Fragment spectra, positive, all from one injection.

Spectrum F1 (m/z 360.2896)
Strong: 81.0697 [C6H9+] 91.0541 [C7H7+] 268.2279 360.2911 [C23H38NO2+ precursor]
Weak: 67.0541 [C5H7+] 71.0487 [C4H7O+] 72.9216 74.0743 79.0544 83.0853 85.0646 [C5H9O+] 87.0440 [C4H7O2+] 95.0855 [C7H11+] 97.0647 [C6H9O+] 106.1411 111.0803 180.0870 207.1764 223.1697 [C14H23O2+] 225.1852 [C14H25O2+]
Annotation: Ion formula probably C23H38NO2+. Confidence 0.64. tR 7.3 min.

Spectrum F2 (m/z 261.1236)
Strong: 68.0498 [C4H6N+] 70.0654 [C4H8N+] 86.0604 [C4H8NO+] 107.0497 [C7H7O+] 114.0556 [C5H8NO2+] 120.0815 [C8H10N+] 136.0766
Weak: 58.0654 91.0547 98.0606 [C5H8NO+] 154.0747 155.0825 170.0704 187.1253 261.1263
Annotation: cyclo(tyrosyl-prolyl), O=C1NC(Cc2ccc(O)cc2)C(=O)N2CCCC12 or a close isomer (C14H16N2O3, [M+H]+). Likely class: Carboxylic acids and derivatives. A better scan would help confirm this. Confidence 0.93. tR 7.3 min.
Structure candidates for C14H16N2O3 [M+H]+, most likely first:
- 93% cyclo(tyrosyl-prolyl), O=C1NC(Cc2ccc(O)cc2)C(=O)N2CCCC12
- 7% other

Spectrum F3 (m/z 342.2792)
Strong: 91.0540 [C7H7+] 250.2165 [C16H28NO+ (C7H8 lost)] 342.2789 [C23H36NO+ precursor]
Annotation: Ion C23H36NO+, likely [M+H]+ of C23H35NO; structure open. Confidence 0.80. tR 6.9 min.
Structure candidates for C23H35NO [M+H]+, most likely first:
- 8% 1-(8-benzyl-8-azabicyclo[3.2.1]octan-3-yl)nonan-1-one, CCCCCCCCC(=O)C1CC2CCC(C1)N2Cc1ccccc1
- 7% 1-(9-benzyl-9-azabicyclo[3.3.1]nonan-3-yl)octan-1-one, CCCCCCCC(=O)C1CC2CCCC(C1)N2Cc1ccccc1
- 85% other

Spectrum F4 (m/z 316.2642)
Strong: 58.0651 [C3H8N+] 91.0542 [C7H7+] 224.2021 316.2654 [C21H34NO+ precursor]
Weak: 61.9467 69.0698 82.9469 84.0807 [C5H10N+] 86.8998
Annotation: Ion C21H34NO+, likely [M]+ of C21H34NO; structure open. Likely class: Benzene and substituted derivatives. Confidence 0.86. tR 7.3 min.
Structure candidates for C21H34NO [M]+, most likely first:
- 8% C=CC(=O)CCCCCCCCC[N+](C)(C)Cc1ccccc1 (in silico)
- 4% C=C(C)C(=O)CCCCCCCC[N+](C)(C)Cc1ccccc1 (in silico)
- 3% C=CCCCCCCCCC(=O)C[N+](C)(C)Cc1ccccc1 (in silico)
- 85% other

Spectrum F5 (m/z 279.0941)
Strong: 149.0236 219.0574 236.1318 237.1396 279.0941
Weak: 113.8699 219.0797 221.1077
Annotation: Ion formula probably C18H16OP+. Much of the strong signal is not assigned to this ion. tR 7.5 min.

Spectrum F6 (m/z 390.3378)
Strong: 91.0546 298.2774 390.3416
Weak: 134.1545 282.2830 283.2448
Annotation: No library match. Candidate ion formulas, none certain: C25H44NO2+ (score 0.47, explains 47%). Fragments with one fitting formula: 91.0546 C7H7+. tR 7.4 min.

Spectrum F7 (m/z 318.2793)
Strong: 91.0541 [C7H7+] 228.2327 [C14H30NO+ (C7H6 lost)]
Weak: 92.0575 212.2379 227.2205
Annotation: Ion C21H36NO+, likely [M]+ of C21H36NO; structure open. Confidence 0.77. tR 7.2 min.
Structure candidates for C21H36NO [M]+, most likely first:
- 14% CC(=O)CCCCCCCCCC[N+](C)(C)Cc1ccccc1 (in silico)
- 86% other

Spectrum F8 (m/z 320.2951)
Strong: 91.0537 [C7H7+] 92.0571 228.2316 [C14H30NO+ (C7H8 lost)] 229.2354
Weak: 59.0682 211.2247 212.2368 213.2402
Annotation: Ion formula probably C21H38NO+. A better scan would help confirm this. Confidence 0.82. tR 7.3 min.
Structure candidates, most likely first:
- 30% benzyl-(2-hydroxydodecyl)-dimethylazanium, CCCCCCCCCCC(O)C[N+](C)(C)Cc1ccccc1 as [M]+
- 4% N-benzyl-N-methyltridecan-1-amine oxide, CCCCCCCCCCCCC[N+](C)([O-])Cc1ccccc1 as [M+H]+
- 66% other

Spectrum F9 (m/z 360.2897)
Strong: 91.0540 [C7H7+] 268.2273 [C16H30NO2+ (C7H8 lost)] 360.2895 [C23H38NO2+ precursor]
Annotation: Ion C23H38NO2+, likely [M+H]+ of C23H37NO2; structure open. Confidence 0.81. tR 6.8 min.
Structure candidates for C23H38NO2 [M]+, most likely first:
- 11% benzyl-dimethyl-(11-prop-2-enoyloxyundecyl)azanium, C=CC(=O)OCCCCCCCCCCC[N+](C)(C)Cc1ccccc1
- 89% other

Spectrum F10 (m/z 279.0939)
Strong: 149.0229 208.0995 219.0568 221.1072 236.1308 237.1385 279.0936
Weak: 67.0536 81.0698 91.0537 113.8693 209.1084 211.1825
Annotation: Ion formula probably C18H16OP+. Much of the strong signal is not assigned to this ion. tR 7.5 min.

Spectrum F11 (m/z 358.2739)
Strong: 91.0541 [C7H7+] 223.1703 266.2127 358.2759 [C23H36NO2+ precursor]
Weak: 93.0698 95.0854 103.0392 107.0853 133.1011 205.1588 [C14H21O+]
Annotation: Ion formula probably C23H36NO2+. Confidence 0.77. tR 6.8 min.

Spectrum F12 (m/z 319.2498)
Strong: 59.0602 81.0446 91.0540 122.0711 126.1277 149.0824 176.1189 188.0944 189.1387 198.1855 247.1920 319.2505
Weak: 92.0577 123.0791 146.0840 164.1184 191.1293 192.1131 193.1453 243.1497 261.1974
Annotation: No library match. Candidate ion formulas, none certain: C18H31N4O+ (score 0.34, explains 91%). Fragments with one fitting formula: 164.1184 C9H14N3+, 126.1277 C8H16N+, 122.0711 C6H8N3+, 91.0540 C7H7+, 81.0446 C4H5N2+, 59.0602 C2H7N2+. tR 7.0 min.

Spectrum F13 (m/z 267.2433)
Strong: 57.0697 [C4H9+] 67.0539 [C5H7+] 85.0757 [C4H9N2+] 109.1006 [C8H13+] 122.0710 123.0789 124.0868 183.1744 [C12H23O+ (C4H8N2 lost)] 267.2438 [C16H31N2O+ precursor]
Weak: 64.9947 95.0850 [C7H11+] 127.1120 [C8H15O+] 151.0982
Annotation: Ion formula probably C16H31N2O+. Confidence 0.75. tR 7.4 min.
Structure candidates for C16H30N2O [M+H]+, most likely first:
- 12% N-(3-cyanopropyl)dodecanamide, CCCCCCCCCCCC(=O)NCCCC#N
- 4% CCCCCCCCCCCC(=O)NC(=N)C1CC1 (in silico)
- 84% other

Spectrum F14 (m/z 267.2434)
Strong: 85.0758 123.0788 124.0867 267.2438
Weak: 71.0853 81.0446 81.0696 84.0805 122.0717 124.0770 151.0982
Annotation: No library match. No confident formula. Fragments with one fitting formula: 85.0758 C4H9N2+, 84.0805 C5H10N+, 81.0696 C6H9+, 81.0446 C4H5N2+, 71.0853 C5H11+. tR 6.9 min.

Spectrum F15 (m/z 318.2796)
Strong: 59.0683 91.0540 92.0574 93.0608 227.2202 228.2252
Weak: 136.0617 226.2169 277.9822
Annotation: Ion C21H36NO+, likely [M]+ of C21H36NO; structure open. Much of the strong signal is not assigned to this ion. tR 7.4 min.

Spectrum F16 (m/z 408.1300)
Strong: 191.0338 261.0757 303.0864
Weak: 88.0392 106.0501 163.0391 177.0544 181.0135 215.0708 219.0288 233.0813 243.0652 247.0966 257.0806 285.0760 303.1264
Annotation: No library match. Candidate ion formulas, none certain: C19H22NO9+ (score 0.87, explains 95%); C20H26NO4S2+ (score 0.12, explains 95%). If C19H22NO9+: fragments: 303.0864 C16H15O6+, 285.0760 C16H13O5+, 261.0757 C14H13O5+, 257.0806 C15H13O4+, 243.0652 C14H11O4+, 191.0338 C10H7O4+, 163.0391 C9H7O3+. tR 7.1 min.

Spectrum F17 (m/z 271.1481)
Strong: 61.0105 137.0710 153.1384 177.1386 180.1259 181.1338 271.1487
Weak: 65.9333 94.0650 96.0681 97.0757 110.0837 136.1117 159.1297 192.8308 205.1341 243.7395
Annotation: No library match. Candidate ion formulas, none certain: C13H23N2O2S+ (score 0.83, explains 81%). The first would be C13H22N2O2S as [M+H]+. If C13H23N2O2S+: main product ions: 205.1341 C12H17N2O+, 181.1338 C10H17N2O+, 177.1386 C11H17N2+, 153.1384 C9H17N2+, 137.0710 C7H9N2O+, 136.1117 C9H14N+, 97.0757 C5H9N2+, 94.0650 C6H8N+, 61.0105 C2H5S+. tR 6.8 min.

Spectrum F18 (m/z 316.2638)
Strong: 58.0650 [C3H8N+] 91.0541 [C7H7+] 224.2016 316.2662 [C21H34NO+ precursor]
Annotation: Ion C21H34NO+, likely [M]+ of C21H34NO; structure open. Likely class: Benzene and substituted derivatives. Confidence 0.86. tR 6.9 min.
Structure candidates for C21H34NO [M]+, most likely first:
- 8% C=CC(=O)CCCCCCCCC[N+](C)(C)Cc1ccccc1 (in silico)
- 4% C=C(C)C(=O)CCCCCCCC[N+](C)(C)Cc1ccccc1 (in silico)
- 3% C=CCCCCCCCCC(=O)C[N+](C)(C)Cc1ccccc1 (in silico)
- 85% other

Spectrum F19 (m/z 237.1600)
Strong: 55.9343 57.0697 [C4H9+] 151.0866 [C8H11N2O+ (C5H10O lost)] 169.9329 194.1416 [C11H18N2O+•] 237.1604 [C13H21N2O2+ precursor]
Weak: 93.0696 [C7H9+] 128.8439 141.1737 149.1074 [C9H13N2+ (C4H8O2 lost)] 183.9121 191.1545 [C12H19N2+ (CH2O2 lost)] 213.9218
Annotation: Ion C13H21N2O2+, likely [M+H]+ of C13H20N2O2; structure open. Confidence 0.71. tR 7.0 min.

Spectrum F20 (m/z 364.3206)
Strong: 91.0537 [C7H7+] 272.2585 [C16H34NO2+ (C7H8 lost)] 364.3204 [C23H42NO2+ precursor]
Weak: 158.1532 172.1690 [C10H22NO+] 186.1857 238.2524 254.2470 [C16H32NO+] 256.2639
Annotation: Tentatively benzoxonium chloride, CCCCCCCCCCCC[N+](CCO)(CCO)Cc1ccccc1 or a related isomer (C23H42NO2, [M]+). Likely class: Benzene and substituted derivatives. Confidence 0.61. tR 6.9 min.
Structure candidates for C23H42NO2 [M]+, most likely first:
- 61% benzoxonium chloride, CCCCCCCCCCCC[N+](CCO)(CCO)Cc1ccccc1
- 6% C[N+](C)(CCCCCCCCCCCCC(O)CO)Cc1ccccc1 (in silico)
- 33% other

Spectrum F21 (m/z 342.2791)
Strong: 91.0541 [C7H7+] 250.2166 [C16H28NO+ (C7H8 lost)] 342.2790 [C23H36NO+ precursor]
Annotation: Ion C23H36NO+, likely [M+H]+ of C23H35NO; structure open. Confidence 0.72. tR 7.0 min.
Structure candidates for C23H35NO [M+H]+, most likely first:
- 8% 1-(8-benzyl-8-azabicyclo[3.2.1]octan-3-yl)nonan-1-one, CCCCCCCCC(=O)C1CC2CCC(C1)N2Cc1ccccc1
- 6% 1-(9-benzyl-9-azabicyclo[3.3.1]nonan-3-yl)octan-1-one, CCCCCCCC(=O)C1CC2CCCC(C1)N2Cc1ccccc1
- 86% other

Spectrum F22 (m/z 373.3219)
Strong: 91.0547 [C7H7+] 281.2616 373.3250 [C24H41N2O+ precursor]
Weak: 139.0182
Annotation: Ion C24H41N2O+, likely [M+H]+ of C24H40N2O; structure open. Confidence 0.76. tR 7.0 min.

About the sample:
Organism: Escherichia coli
Instrument: Orbitrap ID-X
Sample metadata: method: Orbitrap ID-X LC-MS/MS; extract: butanol
Project: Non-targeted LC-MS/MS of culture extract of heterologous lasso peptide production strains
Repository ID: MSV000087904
